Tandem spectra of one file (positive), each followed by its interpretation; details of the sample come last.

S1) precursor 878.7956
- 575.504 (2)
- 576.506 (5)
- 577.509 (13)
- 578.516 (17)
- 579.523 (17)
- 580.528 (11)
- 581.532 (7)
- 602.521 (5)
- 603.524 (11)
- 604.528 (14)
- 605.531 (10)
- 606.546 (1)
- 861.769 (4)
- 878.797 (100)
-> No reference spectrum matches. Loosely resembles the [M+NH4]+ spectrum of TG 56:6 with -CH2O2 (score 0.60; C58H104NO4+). No formula scored well. Losses from the precursor: NH3 to 861.769. Retention 10.5 min.

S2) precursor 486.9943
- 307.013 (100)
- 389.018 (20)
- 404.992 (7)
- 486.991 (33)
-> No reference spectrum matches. Ranked ion formulas (unconfirmed): C14H16O15PS+ (score 0.24, explains 88%). Losses from the precursor: H3PO4 to 389.018. Retention 0.4 min.

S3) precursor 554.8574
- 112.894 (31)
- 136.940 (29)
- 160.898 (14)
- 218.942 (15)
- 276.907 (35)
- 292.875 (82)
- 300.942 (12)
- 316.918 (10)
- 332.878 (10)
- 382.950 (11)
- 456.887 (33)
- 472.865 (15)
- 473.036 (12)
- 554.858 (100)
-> Likely inorganic or metal-containing ion. Estimated probability 0.80. Retention 0.5 min.

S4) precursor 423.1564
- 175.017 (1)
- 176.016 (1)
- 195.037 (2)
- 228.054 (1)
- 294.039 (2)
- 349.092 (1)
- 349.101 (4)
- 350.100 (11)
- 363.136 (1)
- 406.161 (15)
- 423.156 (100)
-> The ion is C23H28KO5+. This ion alone may not settle the call. Retention 1.0 min.

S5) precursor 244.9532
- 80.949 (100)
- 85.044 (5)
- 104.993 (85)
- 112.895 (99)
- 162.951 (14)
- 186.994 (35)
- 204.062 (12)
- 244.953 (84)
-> Likely inorganic or metal-containing ion. Estimated probability 0.80. Retention 0.4 min.

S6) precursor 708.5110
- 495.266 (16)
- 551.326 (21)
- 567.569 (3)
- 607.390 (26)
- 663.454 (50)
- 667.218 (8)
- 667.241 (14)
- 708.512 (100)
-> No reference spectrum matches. Ranked ion formulas (unconfirmed): C44H71NO4P+ (score 0.11, explains 60%). Losses from the precursor: C2H7N to 663.454. Retention 7.8 min.

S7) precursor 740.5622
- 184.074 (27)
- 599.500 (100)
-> Best ion formula, uncertain: C42H79NO7P+. A better scan would help confirm this. Retention 6.2 min.

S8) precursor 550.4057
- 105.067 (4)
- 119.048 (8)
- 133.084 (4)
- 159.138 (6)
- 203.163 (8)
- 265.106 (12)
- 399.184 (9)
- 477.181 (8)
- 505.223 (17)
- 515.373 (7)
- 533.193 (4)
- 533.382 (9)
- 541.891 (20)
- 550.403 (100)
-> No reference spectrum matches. No formula scored well. Losses from the precursor: NH3 to 533.382. Retention 1.1 min.

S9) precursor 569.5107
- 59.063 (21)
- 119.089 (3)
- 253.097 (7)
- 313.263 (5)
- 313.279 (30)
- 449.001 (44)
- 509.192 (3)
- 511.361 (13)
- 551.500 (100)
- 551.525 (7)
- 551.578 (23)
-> Best ion formula, uncertain: C35H69O5+. This ion alone may not settle the call. Retention 8.0 min.

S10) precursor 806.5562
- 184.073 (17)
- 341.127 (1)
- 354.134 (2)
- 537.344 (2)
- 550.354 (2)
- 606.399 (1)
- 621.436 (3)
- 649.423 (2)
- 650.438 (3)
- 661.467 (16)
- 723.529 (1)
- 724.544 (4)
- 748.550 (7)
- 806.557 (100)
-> Best ion formula, uncertain: C42H81NO11P+. Estimated probability 0.51. Retention 5.4 min.
Peaks: m/z 184.073 C5H15NO4P+; m/z 354.134 C20H20NO5+; m/z 550.354 C27H53NO8P+; m/z 606.399 C27H61NO11P+; m/z 650.438 C33H65NO9P+; m/z 748.550 C40H79NO9P+ loss of C2H2O2; m/z 806.557 C42H81NO11P+ (precursor)

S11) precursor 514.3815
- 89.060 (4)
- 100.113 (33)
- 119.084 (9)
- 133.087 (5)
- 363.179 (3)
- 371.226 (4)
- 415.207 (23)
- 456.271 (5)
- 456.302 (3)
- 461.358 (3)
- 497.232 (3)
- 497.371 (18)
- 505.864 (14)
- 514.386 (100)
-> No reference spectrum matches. No formula scored well. Small ions: 100.113 C6H14N+, 89.060 C4H9O2+. Retention 1.0 min.

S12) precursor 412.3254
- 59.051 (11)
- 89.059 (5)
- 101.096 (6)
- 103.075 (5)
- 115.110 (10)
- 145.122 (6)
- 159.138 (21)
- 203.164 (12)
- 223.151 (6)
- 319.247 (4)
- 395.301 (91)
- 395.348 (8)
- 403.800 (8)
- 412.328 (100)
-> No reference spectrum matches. No formula scored well. Losses from the precursor: NH3 to 395.301. Small ions: 101.096 C6H13O+, 89.059 C4H9O2+. Retention 0.7 min.

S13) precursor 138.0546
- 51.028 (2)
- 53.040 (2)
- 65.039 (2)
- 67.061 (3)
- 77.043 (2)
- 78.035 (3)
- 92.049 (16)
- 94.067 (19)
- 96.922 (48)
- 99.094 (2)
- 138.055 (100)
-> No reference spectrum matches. No formula scored well. Losses from the precursor: CH2O2 to 92.049. Small ions: 92.049 C6H6N+, 78.035 C5H4N+. Retention 0.4 min.

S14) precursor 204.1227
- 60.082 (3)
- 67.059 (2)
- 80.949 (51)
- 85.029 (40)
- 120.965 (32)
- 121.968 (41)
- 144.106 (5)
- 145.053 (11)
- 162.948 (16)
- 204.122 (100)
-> The ion is C9H18NO4+. A better scan would help confirm this. Retention 0.4 min.

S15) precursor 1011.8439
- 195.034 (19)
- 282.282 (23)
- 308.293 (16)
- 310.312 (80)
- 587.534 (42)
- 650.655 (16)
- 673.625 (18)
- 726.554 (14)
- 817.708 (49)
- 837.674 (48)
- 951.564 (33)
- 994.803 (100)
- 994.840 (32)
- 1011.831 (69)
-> Best ion formula, uncertain: C59H116N2O8P+. Class: Glycerophospholipids. Estimated probability 0.80. Retention 9.0 min.
Peaks: m/z 310.312 C20H40NO+; m/z 726.554 C42H79O7P+•; m/z 837.674 C50H94O7P+; m/z 994.840 C59H115N2O7P+•

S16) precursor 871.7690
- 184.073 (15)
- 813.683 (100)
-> Best ion formula, uncertain: C51H103N2O8+. Much of the strong signal is not assigned to this ion. Retention 8.1 min.

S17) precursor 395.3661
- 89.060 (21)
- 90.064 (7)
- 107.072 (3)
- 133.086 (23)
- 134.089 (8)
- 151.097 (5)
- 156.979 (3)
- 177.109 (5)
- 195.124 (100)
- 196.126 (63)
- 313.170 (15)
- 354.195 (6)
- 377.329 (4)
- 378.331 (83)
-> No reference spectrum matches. No formula scored well. Small ions: 133.086 C6H13O3+, 89.060 C4H9O2+. Often a marker: 133.086 (polyethylene glycol unit), 89.060 (polyethylene glycol unit); isomers are possible. Retention 2.2 min.

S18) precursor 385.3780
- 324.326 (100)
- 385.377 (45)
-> Best ion formula, uncertain: C23H49N2O2+. Estimated probability 0.69. Retention 3.2 min.
Peaks: m/z 324.326 C21H42NO+ loss of C2H7NO; m/z 385.377 C23H49N2O2+ (precursor)

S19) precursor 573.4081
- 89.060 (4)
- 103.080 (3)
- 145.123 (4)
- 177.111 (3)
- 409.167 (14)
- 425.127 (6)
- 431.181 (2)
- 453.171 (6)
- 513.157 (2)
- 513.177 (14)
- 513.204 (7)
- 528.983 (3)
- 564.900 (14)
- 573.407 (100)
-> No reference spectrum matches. No formula scored well. Small ions: 145.123 C8H17O2+, 89.060 C4H9O2+. Often a marker: 89.060 (polyethylene glycol unit); isomers are possible. Retention 0.6 min.

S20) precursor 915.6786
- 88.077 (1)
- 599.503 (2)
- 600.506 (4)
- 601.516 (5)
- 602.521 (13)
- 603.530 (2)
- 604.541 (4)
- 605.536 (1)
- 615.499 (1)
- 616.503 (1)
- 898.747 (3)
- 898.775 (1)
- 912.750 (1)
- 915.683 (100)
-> Likely siloxane background ion. A better scan would help confirm this. Estimated probability 0.93. Retention 10.0 min.

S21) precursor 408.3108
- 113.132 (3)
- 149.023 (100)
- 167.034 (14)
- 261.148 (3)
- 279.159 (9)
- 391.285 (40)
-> C24H42NO4+; most likely C24H38O4 as [M+NH4]+. No structure assigned. Estimated probability 0.87. Retention 4.2 min.
Possible structures for C24H38O4 [M+NH4]+ (probability): 0.30 Bis(2-ethylhexyl) terephthalate, CCCCC(CC)COC(=O)c1ccc(C(=O)OCC(CC)CCCC)cc1; 0.09 bis(2-ethylhexyl) benzene-1,3-dicarboxylate, CCCCC(CC)COC(=O)c1cccc(C(=O)OCC(CC)CCCC)c1; 0.06 dioctyl benzene-1,4-dicarboxylate, CCCCCCCCOC(=O)c1ccc(C(=O)OCCCCCCCC)cc1; 0.04 bis(6-methylheptyl) benzene-1,3-dicarboxylate, CC(C)CCCCCOC(=O)c1cccc(C(=O)OCCCCCC(C)C)c1; 0.04 dioctyl benzene-1,3-dicarboxylate, CCCCCCCCOC(=O)c1cccc(C(=O)OCCCCCCCC)c1; 0.47 other
Peaks: m/z 149.023 C8H5O3+; m/z 167.034 C8H7O4+; m/z 279.159 C16H23O4+; m/z 391.285 C24H39O4+ loss of NH3

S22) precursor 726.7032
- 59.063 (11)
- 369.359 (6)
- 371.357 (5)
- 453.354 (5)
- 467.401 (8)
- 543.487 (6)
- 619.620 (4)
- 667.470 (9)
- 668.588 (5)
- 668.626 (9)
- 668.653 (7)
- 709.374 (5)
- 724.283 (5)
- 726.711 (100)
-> Best ion formula, uncertain: C49H90NO2+. The selected precursor is its M+2 isotope peak. Retention 8.8 min.

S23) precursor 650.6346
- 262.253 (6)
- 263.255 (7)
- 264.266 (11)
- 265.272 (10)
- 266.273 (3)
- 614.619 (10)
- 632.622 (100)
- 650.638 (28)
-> Best ion formula, uncertain: C42H82NO3+. The selected precursor is its M+2 isotope peak. Retention 8.6 min.

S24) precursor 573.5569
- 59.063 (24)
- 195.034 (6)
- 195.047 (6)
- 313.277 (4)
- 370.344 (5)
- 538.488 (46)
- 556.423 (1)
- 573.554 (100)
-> Best ion formula, uncertain: C34H73N2O4+. This ion alone may not settle the call. Retention 7.8 min.

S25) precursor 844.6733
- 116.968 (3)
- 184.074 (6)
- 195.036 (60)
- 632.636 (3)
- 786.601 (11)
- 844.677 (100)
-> Best ion formula, uncertain: C48H95NO8P+. A better scan would help confirm this. Estimated probability 0.53. Retention 9.0 min.
Peaks: m/z 184.074 C5H15NO4P+; m/z 632.636 C42H82NO2+; m/z 786.601 C44H85NO8P+ loss of C4H10; m/z 844.677 C48H95NO8P+ (precursor)

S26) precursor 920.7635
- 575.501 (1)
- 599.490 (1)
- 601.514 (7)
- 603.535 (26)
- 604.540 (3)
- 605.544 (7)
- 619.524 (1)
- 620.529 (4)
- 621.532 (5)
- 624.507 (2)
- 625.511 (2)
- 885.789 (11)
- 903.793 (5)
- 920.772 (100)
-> Best ion formula, uncertain: C59H100NO6+. Retention 9.8 min.

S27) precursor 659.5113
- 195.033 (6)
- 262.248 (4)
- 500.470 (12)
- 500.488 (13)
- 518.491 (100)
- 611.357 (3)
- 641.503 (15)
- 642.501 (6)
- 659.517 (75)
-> A weak lead: PE-Cer 34:2;O2, C36H71N2O6P, [M+H]+. Estimated probability 0.50. Retention 5.5 min.
Peaks: m/z 518.491 C34H64NO2+; m/z 641.503 C36H70N2O5P+ loss of H2O; m/z 659.517 C36H72N2O6P+ (precursor)

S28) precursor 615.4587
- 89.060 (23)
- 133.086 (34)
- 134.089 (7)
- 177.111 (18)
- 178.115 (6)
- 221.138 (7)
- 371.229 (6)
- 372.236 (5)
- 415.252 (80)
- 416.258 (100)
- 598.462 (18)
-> The ion is C36H64NaO6+. This ion alone may not settle the call. Retention 2.0 min.

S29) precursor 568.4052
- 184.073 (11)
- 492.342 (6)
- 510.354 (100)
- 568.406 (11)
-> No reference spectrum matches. No formula scored well. Retention 2.1 min.

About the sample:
Species: Homo sapiens
Study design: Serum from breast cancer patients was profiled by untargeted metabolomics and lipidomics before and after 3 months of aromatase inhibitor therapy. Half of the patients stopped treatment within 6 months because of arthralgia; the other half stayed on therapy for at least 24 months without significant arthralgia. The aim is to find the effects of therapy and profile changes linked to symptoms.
Run details: material: serum; time: baseline; clinical group: stopped therapy within 6 months due to arthralgia; treatment: before aromatase inhibitor therapy; method: positive mode
Project: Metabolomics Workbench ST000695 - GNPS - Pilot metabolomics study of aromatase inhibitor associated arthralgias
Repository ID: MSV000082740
